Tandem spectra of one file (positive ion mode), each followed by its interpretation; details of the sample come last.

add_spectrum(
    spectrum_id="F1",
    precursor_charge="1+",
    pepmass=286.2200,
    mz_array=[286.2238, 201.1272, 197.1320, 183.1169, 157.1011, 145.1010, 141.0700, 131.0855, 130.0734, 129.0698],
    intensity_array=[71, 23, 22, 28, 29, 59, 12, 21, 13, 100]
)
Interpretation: Tentative formulas, best first: C16H32NOS+ (score 0.23, explains 52%). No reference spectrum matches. Retention 7.1 min.

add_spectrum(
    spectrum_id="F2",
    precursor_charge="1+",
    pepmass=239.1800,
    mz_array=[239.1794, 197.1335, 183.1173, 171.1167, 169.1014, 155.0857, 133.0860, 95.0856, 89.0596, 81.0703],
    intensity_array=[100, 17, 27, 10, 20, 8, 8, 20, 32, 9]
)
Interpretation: The ion is C18H23+. Retention 7.3 min.
Peak assignments: m/z 81.0703 C6H9+ (loss of C12H14) | m/z 95.0856 C7H11+ (loss of C11H12) | m/z 155.0857 C12H11+ (loss of C6H12) | m/z 169.1014 C13H13+ (loss of C5H10) | m/z 171.1167 C13H15+ (loss of C5H8) | m/z 183.1173 C14H15+ (loss of C4H8) | m/z 239.1794 C18H23+ precursor
Candidates for C18H24O [M+H-H2O]+, with the chance of each: CC12CCCC1c1ccc3c(c1CC2)CCC(O)C3, p=0.08 | CC12CCc3c(ccc4c3CCCC4)C1CCC2O, p=0.08 | something else, p=0.84

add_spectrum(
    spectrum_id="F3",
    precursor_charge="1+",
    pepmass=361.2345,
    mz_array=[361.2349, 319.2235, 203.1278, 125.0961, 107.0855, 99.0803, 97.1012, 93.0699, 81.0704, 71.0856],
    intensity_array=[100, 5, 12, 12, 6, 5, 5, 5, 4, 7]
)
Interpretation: Tentative composition C20H34NaO4+. Retention 7.1 min.
Peak assignments: m/z 71.0856 C5H11+ | m/z 81.0704 C6H9+ | m/z 93.0699 C7H9+ | m/z 97.1012 C7H13+ | m/z 99.0803 C6H11O+ | m/z 107.0855 C8H11+ | m/z 125.0961 C8H13O+ | m/z 203.1278 C10H19O4+ (loss of C10H15Na) | m/z 319.2235 C18H32NaO3+ (loss of C2H2O) | m/z 361.2349 C20H34NaO4+ precursor

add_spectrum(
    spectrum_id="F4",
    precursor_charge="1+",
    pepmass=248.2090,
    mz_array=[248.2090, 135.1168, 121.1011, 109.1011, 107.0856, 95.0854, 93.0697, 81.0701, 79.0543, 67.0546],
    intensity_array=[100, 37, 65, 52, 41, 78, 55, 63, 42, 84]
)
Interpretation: Tentative composition C17H27O+. The selected precursor is its M+1 isotope peak. Retention 7.3 min.

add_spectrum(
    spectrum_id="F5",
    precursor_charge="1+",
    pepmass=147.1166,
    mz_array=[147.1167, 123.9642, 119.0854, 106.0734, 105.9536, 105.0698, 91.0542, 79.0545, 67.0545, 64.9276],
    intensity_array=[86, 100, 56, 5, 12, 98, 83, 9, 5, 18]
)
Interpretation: Tentative composition C11H15+. Retention 7.5 min.
Peak assignments: m/z 67.0545 C5H7+ (loss of C6H8) | m/z 79.0545 C6H7+ (loss of C5H8) | m/z 91.0542 C7H7+ (loss of C4H8) | m/z 105.0698 C8H9+ (loss of C3H6) | m/z 119.0854 C9H11+ (loss of C2H4) | m/z 147.1167 C11H15+ precursor

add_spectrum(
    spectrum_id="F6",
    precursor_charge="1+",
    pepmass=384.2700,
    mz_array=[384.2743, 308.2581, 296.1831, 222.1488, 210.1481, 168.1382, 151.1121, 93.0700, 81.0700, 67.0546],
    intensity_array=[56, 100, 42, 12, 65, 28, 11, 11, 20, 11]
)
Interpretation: Low-mass fragments fit 168.1382 C10H18NO+, 151.1121 C10H15O+, 93.0700 C7H9+, 81.0700 C6H9+, 67.0546 C5H7+. No formula scored well. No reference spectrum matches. Retention 6.6 min.

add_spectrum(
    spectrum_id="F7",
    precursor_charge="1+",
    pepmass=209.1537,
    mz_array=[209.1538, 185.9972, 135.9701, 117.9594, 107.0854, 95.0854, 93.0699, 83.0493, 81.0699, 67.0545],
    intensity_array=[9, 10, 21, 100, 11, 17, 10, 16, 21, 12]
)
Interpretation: Tentative composition C13H21O2+. Much of the strong signal is not assigned to this ion. Retention 7.2 min.

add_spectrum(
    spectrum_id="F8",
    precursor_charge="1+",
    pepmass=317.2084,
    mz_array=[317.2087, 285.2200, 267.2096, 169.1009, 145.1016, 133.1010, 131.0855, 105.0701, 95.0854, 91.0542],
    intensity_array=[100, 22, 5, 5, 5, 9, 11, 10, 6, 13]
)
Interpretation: Tentative composition C18H30NaO3+. Another ion of the same compound would help confirm this. Retention 7.1 min.
Peak assignments: m/z 91.0542 C7H7+ | m/z 95.0854 C7H11+ | m/z 105.0701 C8H9+ | m/z 131.0855 C10H11+ (loss of C8H19NaO3) | m/z 133.1010 C10H13+ (loss of C8H17NaO3) | m/z 145.1016 C11H13+ (loss of C7H17NaO3) | m/z 169.1009 C13H13+ (loss of C5H17NaO3) | m/z 317.2087 C18H30NaO3+ precursor

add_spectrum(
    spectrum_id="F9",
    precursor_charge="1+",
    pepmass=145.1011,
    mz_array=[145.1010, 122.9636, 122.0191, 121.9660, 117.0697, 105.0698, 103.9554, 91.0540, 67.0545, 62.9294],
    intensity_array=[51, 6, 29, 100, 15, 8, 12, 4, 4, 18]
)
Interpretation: Tentative composition C11H13+. May be an in-source fragment. Much of the strong signal is not assigned to this ion. Retention 6.9 min.

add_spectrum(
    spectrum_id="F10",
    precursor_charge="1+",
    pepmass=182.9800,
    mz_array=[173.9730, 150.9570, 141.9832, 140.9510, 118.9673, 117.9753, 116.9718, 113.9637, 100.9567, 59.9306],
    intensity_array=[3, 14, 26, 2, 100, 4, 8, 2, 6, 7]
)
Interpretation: Reads as inorganic or metal-containing ion. Retention 7.7 min.

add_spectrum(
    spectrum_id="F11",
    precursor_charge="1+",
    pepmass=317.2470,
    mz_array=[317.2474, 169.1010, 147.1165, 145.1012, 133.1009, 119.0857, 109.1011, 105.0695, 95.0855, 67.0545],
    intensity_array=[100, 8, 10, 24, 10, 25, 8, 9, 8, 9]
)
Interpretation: A weak lead: FA 20:4;O methyl ester, C21H34O3, [M+H-H2O]+. Retention 7.7 min.
Peak assignments: m/z 67.0545 C5H7+ | m/z 95.0855 C7H11+ | m/z 105.0695 C8H9+ | m/z 109.1011 C8H13+ | m/z 119.0857 C9H11+ (loss of C12H22O2) | m/z 133.1009 C10H13+ (loss of C11H20O2) | m/z 145.1012 C11H13+ (loss of C10H20O2) | m/z 147.1165 C11H15+ (loss of C10H18O2) | m/z 169.1010 C13H13+ (loss of C8H20O2) | m/z 317.2474 C21H33O2+ precursor

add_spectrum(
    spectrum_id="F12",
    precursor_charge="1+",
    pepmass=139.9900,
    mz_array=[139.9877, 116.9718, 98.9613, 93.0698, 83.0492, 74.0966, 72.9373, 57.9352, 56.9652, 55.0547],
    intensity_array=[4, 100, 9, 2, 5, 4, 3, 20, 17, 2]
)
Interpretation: Reads as inorganic or metal-containing ion. Retention 6.8 min.

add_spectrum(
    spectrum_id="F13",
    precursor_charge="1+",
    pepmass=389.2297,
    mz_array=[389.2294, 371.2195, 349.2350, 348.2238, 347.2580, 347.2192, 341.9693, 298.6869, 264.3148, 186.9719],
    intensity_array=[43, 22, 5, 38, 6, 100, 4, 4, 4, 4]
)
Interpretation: Tentative composition C21H34NaO5+. Retention 6.9 min.
Peak assignments: m/z 347.2192 C19H32NaO4+ (loss of C2H2O) | m/z 371.2195 C21H32NaO4+ (loss of H2O) | m/z 389.2294 C21H34NaO5+ precursor
Candidates for C21H34O5 [M+Na]+, with the chance of each: 4-hydroxy-6-(16-hydroxy-2-oxohexadecyl)pyran-2-one, O=C(CCCCCCCCCCCCCCO)Cc1cc(O)cc(=O)o1, p=0.11 | something else, p=0.89

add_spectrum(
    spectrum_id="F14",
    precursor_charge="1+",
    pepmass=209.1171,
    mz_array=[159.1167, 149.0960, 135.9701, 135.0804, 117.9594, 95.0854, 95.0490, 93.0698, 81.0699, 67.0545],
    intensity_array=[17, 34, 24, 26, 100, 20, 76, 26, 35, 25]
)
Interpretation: The ion is C12H17O3+. Retention 7.2 min.
Peak assignments: m/z 67.0545 C5H7+ (loss of C7H10O3) | m/z 81.0699 C6H9+ (loss of C6H8O3) | m/z 93.0698 C7H9+ (loss of C5H8O3) | m/z 95.0490 C6H7O+ (loss of C6H10O2) | m/z 95.0854 C7H11+ (loss of C5H6O3) | m/z 135.0804 C9H11O+ (loss of C3H6O2) | m/z 149.0960 C10H13O+ (loss of C2H4O2)

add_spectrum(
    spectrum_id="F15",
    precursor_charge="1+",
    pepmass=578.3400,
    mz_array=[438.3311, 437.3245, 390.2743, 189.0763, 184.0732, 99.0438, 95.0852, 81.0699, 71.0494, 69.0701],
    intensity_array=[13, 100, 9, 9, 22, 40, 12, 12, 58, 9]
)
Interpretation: Low-mass fragments fit 99.0438 C5H7O2+, 95.0852 C7H11+, 81.0699 C6H9+, 71.0494 C4H7O+, 69.0701 C5H9+. No formula scored well. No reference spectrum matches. Retention 6.7 min.

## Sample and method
Source: Mus musculus
Acquired on: Q Exactive
Preparation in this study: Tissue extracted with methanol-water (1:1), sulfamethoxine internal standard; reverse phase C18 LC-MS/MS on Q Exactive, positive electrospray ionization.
Sample metadata: method: C18 reverse phase, positive ESI, Q Exactive; sex: female; extract: methanol-water (1:1); material: kidney
Project: ABX 3D Mouse Plates 17-21
